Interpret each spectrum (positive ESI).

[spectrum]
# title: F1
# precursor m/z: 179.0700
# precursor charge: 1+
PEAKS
m/z: 81.070; intensity: 40; annotation: C6H9+ (C4H2O3 lost) / m/z: 95.060; intensity: 20 / m/z: 95.085; intensity: 34; annotation: C7H11+ (C3O3 lost) /
m/z: 105.070; intensity: 37; annotation: C8H9+ (C2H2O3 lost) / m/z: 119.085; intensity: 22 / m/z: 120.044; intensity: 37 /
m/z: 133.065; intensity: 50; annotation: C9H9O+ (CH2O2 lost) / m/z: 133.101; intensity: 23 / m/z: 137.082; intensity: 100 /
m/z: 149.059; intensity: 31; annotation: C9H9O2+ (CH2O lost) / m/z: 151.039; intensity: 21; annotation: C8H7O3+ (C2H4 lost) / m/z: 161.059; intensity: 51; annotation: C10H9O2+ (H2O lost) /
m/z: 161.132; intensity: 33 / m/z: 179.070; intensity: 77; annotation: C10H11O3+ (precursor)
Result: C10H11O3+; most likely C10H10O3 as [M+H]+. No structure assigned. tR 9 s.

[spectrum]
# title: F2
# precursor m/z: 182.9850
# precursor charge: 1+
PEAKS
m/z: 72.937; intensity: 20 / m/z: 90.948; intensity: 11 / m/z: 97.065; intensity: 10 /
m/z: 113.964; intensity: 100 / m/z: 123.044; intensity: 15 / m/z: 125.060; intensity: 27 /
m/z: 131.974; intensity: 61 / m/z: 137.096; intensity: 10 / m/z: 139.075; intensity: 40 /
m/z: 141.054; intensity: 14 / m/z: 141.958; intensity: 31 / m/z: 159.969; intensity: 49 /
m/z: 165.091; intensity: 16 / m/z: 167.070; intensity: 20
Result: Probably not a sample metabolite as such: iron adduct ion, FeC5H7N2O2+. tR 14 s.

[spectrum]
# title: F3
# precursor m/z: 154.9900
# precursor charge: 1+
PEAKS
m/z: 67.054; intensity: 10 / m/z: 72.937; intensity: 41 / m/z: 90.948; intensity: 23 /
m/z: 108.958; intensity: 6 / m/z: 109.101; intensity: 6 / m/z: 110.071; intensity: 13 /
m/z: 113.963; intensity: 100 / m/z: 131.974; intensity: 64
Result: Reads as inorganic or metal-containing ion. tR 14 s.

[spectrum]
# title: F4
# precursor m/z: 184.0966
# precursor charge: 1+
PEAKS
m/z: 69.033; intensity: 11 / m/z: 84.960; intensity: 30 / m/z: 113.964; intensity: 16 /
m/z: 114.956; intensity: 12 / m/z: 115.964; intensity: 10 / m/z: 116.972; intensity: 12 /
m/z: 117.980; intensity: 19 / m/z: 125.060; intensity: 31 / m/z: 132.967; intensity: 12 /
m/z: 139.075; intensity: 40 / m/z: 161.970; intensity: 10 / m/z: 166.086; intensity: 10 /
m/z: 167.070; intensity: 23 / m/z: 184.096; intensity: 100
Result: Composition C9H14NO3+; not identified further. tR 14 s.

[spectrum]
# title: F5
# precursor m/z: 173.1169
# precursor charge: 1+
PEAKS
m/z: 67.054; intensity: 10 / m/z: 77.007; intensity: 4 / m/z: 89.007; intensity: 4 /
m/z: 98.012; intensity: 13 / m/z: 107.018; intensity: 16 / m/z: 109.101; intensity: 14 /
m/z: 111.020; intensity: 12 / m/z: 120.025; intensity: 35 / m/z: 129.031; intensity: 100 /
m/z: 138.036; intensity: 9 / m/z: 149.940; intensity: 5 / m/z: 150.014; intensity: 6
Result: Ion formula probably C9H17O3+. Much of the strong signal is not assigned to this ion. tR 14 s.

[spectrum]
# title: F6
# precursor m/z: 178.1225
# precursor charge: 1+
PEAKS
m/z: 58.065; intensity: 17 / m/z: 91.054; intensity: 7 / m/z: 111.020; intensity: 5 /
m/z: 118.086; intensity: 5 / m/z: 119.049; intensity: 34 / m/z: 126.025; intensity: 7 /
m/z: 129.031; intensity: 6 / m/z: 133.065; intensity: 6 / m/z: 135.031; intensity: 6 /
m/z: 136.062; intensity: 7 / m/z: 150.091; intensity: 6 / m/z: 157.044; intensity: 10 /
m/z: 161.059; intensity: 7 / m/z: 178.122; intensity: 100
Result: Composition C11H16NO+; not identified further. tR 17 s.

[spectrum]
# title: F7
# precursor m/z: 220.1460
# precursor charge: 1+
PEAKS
m/z: 80.026; intensity: 20; annotation: C2H7ClN+ (C9H16O lost) / m/z: 85.065; intensity: 4; annotation: C5H9O+ (C6H14ClN lost) / m/z: 104.107; intensity: 19; annotation: C5H14NO+ (C6H9Cl lost) /
m/z: 118.086; intensity: 3 / m/z: 120.057; intensity: 61; annotation: C5H11ClN+ (C6H12O lost) / m/z: 123.117; intensity: 6; annotation: C9H15+ (C2H8ClNO lost) /
m/z: 164.083; intensity: 5; annotation: C7H15ClNO+ (C4H8 lost) / m/z: 175.075; intensity: 3 / m/z: 220.146; intensity: 100; annotation: C11H23ClNO+ (precursor)
Result: C11H23ClNO+; most likely C11H22ClNO as [M+H]+. No structure assigned. tR 18 s.
Structure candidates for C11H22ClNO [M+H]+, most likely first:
CC1(C)CC(O)CC(C)(C)N1CCCl (in silico): 0.16
not listed: 0.84

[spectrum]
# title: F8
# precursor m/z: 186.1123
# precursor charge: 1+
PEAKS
m/z: 57.070; intensity: 100; annotation: C4H9+ (C5H7NO3 lost) / m/z: 67.054; intensity: 11; annotation: C5H7+ (C4H9NO3 lost) / m/z: 81.070; intensity: 31; annotation: C6H9+ (C3H7NO3 lost) /
m/z: 85.028; intensity: 53; annotation: C4H5O2+ (C5H11NO lost) / m/z: 85.065; intensity: 12; annotation: C5H9O+ (C4H7NO2 lost) / m/z: 102.055; intensity: 83; annotation: C4H8NO2+ (C5H8O lost) /
m/z: 102.091; intensity: 98; annotation: C5H12NO+ (C4H4O2 lost) / m/z: 121.101; intensity: 26 / m/z: 123.117; intensity: 10 /
m/z: 127.039; intensity: 18; annotation: C6H7O3+ (C3H9N lost) / m/z: 128.951; intensity: 21 / m/z: 140.070; intensity: 9; annotation: C7H10NO2+ (C2H6O lost) /
m/z: 146.961; intensity: 25 / m/z: 167.106; intensity: 15
Result: C9H16NO3+; most likely C9H15NO3 as [M+H]+. No structure assigned. tR 25 s.
Structure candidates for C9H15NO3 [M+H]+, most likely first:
CC(=O)CC(=O)NC(=O)CC(C)C (in silico): 0.07
2-methyl-N-(3-oxobutanoyl)butanamide, CCC(C)C(=O)NC(=O)CC(C)=O: 0.06
N-(3-oxobutanoyl)pentanamide, CCCCC(=O)NC(=O)CC(C)=O: 0.04
not listed: 0.83

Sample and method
Sample origin: Alternaria
Acquired on: Q Exactive
Material: fungal culture extract
Method: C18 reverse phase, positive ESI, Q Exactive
Time: 3 weeks
Extract: ethyl acetate
Title: Chemical and Genetic Fungal Diversity
Tags: LCMS, ALTERNARIA
MassIVE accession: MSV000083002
